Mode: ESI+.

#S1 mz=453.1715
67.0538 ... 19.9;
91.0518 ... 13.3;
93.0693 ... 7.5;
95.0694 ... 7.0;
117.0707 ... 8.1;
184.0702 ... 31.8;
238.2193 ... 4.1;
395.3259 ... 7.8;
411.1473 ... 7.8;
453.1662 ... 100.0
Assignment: Fragments with one fitting formula: 93.0693 C7H9+, 67.0538 C5H7+. Formula: undetermined. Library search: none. Observed at 863 s.

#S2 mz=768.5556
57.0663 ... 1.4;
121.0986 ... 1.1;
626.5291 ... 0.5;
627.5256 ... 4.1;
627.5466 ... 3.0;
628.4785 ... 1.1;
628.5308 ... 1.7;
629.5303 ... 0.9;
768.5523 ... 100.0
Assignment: Ion formula probably C43H79NO8P+. Estimated probability 0.86. Observed at 866 s.
Annotated peaks: 626.5291 C37H73NO4P+ | 627.5466 C38H76O4P+ | 768.5523 C43H79NO8P+ (precursor)

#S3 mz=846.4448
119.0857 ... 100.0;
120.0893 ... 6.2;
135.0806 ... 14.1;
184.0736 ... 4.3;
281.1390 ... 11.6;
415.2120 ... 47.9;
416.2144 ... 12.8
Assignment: Fragments with one fitting formula: 135.0806 C9H11O+, 119.0857 C9H11+. Formula: undetermined. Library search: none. Observed at 863 s.

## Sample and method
Organism or sample type: Homo sapiens
Mass spectrometer: 6545 Q-TOF LC/MS
Sample metadata: strain: A549; material: lung cancer cell lysate
Data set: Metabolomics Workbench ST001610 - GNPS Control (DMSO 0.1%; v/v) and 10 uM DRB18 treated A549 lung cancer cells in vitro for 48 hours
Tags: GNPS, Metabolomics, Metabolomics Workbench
